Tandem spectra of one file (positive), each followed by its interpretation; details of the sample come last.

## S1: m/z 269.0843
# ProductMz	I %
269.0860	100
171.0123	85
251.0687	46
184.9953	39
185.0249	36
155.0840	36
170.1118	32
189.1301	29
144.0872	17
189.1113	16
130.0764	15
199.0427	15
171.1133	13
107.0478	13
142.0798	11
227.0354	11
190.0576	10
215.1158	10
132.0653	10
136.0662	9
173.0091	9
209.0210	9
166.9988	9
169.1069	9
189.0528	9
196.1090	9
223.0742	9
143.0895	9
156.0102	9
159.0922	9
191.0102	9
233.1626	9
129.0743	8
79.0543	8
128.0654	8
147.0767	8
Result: By mass alone: 132.0653 C5H10NO3+, 79.0543 C6H7+. It comes off at 194 s.

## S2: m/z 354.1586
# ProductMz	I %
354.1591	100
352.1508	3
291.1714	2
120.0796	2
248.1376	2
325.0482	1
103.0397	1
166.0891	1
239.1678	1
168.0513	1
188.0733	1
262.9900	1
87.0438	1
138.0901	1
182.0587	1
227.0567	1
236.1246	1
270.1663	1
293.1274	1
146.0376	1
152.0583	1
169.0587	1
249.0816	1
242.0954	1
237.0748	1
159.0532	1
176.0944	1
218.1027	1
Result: By mass alone: 103.0397 C4H7O3+, 87.0438 C4H7O2+. It comes off at 196 s.

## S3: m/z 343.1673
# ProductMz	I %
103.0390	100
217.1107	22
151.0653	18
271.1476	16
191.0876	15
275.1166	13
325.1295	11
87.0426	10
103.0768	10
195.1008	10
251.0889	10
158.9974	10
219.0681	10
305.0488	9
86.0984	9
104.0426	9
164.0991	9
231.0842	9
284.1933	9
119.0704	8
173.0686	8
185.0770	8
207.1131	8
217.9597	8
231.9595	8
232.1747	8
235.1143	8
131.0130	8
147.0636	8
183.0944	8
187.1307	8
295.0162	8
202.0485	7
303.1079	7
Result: By mass alone: 119.0704 C5H11O3+, 103.0390 C4H7O3+. It comes off at 196 s.

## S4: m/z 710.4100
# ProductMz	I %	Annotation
103.0392	100	C4H7O3+
133.0854	36	C6H13O3+
235.1156	26
707.3653	25
279.1481	23	C18H19N2O+
661.3593	21
708.3665	17
177.1131	17	C9H13N4+
104.0415	16
191.0933	16	C9H11N4O+
693.4066	15	C33H55N7O9+•
411.2251	13
383.2284	13
367.2049	11
147.0660	11	C7H7N4+
649.3007	11
87.0449	10	C4H7O2+
207.1198	10
341.1897	10
499.2795	10	C28H39N2O6+
707.3206	9
151.0757	9	C9H11O2+
245.1413	9
439.7019	9
135.0794	8	C9H11O+
323.1721	8
104.0807	8	C3H10N3O+
542.7938	7
89.0592	7	C4H9O2+
121.0828	7
241.1584	7	C17H21O+
455.2451	7	C16H35N6O9+
543.3013	7	C25H43N4O9+
627.3123	7
447.0491	6
395.2009	6
Result: Tentative composition C33H56N7O10+. The call may need more than this one scan. It comes off at 198 s.
Possible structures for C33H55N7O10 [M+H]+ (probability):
  CC(C)CC(NC(=O)C(NC(=O)C1CCCN1C(=O)C(N)CCC(=O)O)C(C)C)C(=O)NCC(=O)N1CCCC1C(=O)NC(C(=O)O)C(C)C, p=0.32
  not listed, p=0.68

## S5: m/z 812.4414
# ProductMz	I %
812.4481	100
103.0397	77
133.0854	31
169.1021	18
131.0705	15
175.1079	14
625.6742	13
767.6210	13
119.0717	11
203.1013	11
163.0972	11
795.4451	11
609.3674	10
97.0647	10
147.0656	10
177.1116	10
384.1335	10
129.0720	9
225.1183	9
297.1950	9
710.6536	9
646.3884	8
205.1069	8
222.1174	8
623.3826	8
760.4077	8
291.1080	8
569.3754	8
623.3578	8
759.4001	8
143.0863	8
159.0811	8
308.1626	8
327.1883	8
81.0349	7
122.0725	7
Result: By mass alone: 131.0705 C6H11O3+, 103.0397 C4H7O3+. It comes off at 207 s.

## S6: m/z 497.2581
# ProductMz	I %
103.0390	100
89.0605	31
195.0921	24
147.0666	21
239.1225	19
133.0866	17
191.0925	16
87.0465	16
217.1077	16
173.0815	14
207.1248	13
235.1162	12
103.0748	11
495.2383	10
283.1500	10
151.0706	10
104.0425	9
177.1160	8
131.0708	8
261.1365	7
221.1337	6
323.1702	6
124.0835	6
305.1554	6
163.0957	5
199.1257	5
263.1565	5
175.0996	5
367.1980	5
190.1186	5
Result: By mass alone: 133.0866 C6H13O3+, 131.0708 C6H11O3+, 103.0390 C4H7O3+, 89.0605 C4H9O2+. It comes off at 217 s.

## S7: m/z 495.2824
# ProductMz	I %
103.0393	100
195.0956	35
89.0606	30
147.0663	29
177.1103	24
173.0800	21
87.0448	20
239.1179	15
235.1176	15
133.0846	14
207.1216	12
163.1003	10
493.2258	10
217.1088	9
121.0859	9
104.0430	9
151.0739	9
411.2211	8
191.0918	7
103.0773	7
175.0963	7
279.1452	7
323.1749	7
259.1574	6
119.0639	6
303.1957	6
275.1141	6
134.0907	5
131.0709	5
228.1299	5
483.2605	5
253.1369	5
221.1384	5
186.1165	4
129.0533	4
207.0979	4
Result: By mass alone: 131.0709 C6H11O3+, 121.0859 C5H13O3+, 103.0393 C4H7O3+, 87.0448 C4H7O2+. It comes off at 217 s.

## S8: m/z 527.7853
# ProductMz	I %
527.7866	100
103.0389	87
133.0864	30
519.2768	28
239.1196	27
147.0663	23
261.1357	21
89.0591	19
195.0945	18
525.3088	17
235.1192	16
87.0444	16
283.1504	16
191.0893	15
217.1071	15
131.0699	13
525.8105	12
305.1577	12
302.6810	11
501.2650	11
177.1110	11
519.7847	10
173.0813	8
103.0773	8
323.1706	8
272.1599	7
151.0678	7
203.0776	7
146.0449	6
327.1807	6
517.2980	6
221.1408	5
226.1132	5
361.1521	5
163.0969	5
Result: By mass alone: 133.0864 C6H13O3+, 103.0389 C4H7O3+, 89.0591 C4H9O2+, 87.0444 C4H7O2+. It comes off at 219 s.

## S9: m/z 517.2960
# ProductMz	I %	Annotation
103.0390	100	C4H7O3+
217.1041	33	C6H13N6O3+
239.1212	29
89.0607	23
133.0857	23	C6H13O3+
87.0429	21
177.1133	17	C9H13N4+
195.0919	13	C13H11N2+
251.1469	11
309.1885	10
147.0646	9	C6H11O4+
517.2965	9	C22H41N6O8+ precursor
104.0778	9
265.1644	9
175.0955	8	C8H15O4+
173.0793	8
163.1008	8
207.0619	8
207.1248	7
151.0620	7	C6H7N4O+
499.2807	7
515.3439	7
80.0546	7
146.0999	6
235.1204	6
261.1312	6
134.0894	6
191.0921	6
307.1751	6
323.1624	5
209.0762	5	C6H13N2O6+
449.2129	5
451.1743	5
184.0976	5	C9H14NO3+
259.1569	5
327.6773	5
Result: Tentative composition C22H41N6O8+. The call may need more than this one scan. It comes off at 220 s.

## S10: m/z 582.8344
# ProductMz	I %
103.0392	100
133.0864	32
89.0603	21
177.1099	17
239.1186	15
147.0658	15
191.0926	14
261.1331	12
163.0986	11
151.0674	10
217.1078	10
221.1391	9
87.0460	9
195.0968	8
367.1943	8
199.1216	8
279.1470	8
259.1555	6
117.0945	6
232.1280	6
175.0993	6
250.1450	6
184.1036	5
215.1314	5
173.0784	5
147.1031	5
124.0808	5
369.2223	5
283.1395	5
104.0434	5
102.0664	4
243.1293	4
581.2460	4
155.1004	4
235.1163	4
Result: By mass alone: 133.0864 C6H13O3+, 103.0392 C4H7O3+, 89.0603 C4H9O2+. It comes off at 225 s.

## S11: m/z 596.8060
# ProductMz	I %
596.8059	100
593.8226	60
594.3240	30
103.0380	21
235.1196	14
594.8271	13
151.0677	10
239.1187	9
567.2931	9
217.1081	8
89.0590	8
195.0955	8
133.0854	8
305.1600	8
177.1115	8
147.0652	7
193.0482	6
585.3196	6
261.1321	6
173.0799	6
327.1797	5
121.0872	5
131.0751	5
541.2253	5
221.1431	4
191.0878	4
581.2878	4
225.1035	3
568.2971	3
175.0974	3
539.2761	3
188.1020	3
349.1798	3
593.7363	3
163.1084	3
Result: By mass alone: 103.0380 C4H7O3+, 89.0590 C4H9O2+. It comes off at 225 s.

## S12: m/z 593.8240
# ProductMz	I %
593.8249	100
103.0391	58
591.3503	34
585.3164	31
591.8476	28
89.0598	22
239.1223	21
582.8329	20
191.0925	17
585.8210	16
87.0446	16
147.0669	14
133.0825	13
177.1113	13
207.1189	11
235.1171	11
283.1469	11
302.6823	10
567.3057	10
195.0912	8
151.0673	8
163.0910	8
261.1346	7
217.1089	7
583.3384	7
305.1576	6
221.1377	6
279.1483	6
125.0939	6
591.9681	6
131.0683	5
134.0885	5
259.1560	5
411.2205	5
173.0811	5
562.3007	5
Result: By mass alone: 103.0391 C4H7O3+, 89.0598 C4H9O2+, 87.0446 C4H7O2+. It comes off at 226 s.

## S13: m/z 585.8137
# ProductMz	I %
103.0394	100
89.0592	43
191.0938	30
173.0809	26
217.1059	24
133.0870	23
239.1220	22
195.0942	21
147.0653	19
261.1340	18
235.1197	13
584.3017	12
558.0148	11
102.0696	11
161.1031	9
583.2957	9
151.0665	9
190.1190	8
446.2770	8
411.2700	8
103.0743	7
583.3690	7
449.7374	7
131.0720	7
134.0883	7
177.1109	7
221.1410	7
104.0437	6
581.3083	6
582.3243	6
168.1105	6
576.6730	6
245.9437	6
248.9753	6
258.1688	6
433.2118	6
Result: By mass alone: 103.0394 C4H7O3+, 89.0592 C4H9O2+. It comes off at 226 s.

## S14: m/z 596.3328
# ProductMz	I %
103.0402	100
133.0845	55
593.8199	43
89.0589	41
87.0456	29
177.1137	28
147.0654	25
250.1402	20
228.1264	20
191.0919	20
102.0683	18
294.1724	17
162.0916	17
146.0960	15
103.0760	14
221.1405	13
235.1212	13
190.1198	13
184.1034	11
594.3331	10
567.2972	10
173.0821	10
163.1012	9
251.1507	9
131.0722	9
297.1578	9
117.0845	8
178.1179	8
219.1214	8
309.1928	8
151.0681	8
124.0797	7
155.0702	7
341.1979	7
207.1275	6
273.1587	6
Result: By mass alone: 155.0702 C8H11O3+, 146.0960 C10H12N+, 103.0760 C5H11O2+, 89.0589 C4H9O2+. It comes off at 227 s.

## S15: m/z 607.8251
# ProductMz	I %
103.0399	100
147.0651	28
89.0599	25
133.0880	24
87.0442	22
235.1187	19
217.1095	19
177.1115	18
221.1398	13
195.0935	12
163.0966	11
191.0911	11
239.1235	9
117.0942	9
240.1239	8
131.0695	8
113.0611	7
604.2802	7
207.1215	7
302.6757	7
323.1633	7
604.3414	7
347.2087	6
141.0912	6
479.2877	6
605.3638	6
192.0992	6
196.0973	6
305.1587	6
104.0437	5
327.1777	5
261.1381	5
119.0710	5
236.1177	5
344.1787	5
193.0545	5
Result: By mass alone: 141.0912 C8H13O2+, 119.0710 C5H11O3+, 89.0599 C4H9O2+, 87.0442 C4H7O2+. It comes off at 227 s.

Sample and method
Source: Homo sapiens
Acquired on: maXis impact HD
Study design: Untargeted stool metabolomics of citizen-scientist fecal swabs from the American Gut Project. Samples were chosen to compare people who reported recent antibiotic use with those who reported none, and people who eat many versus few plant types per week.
Material: stool (fecal swab)
Extract: 90% ethanol-water
Method: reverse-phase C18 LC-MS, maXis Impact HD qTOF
Study: American Gut Phase 1 - Metabolomics
Tags: human, stool, fecal, metabolome
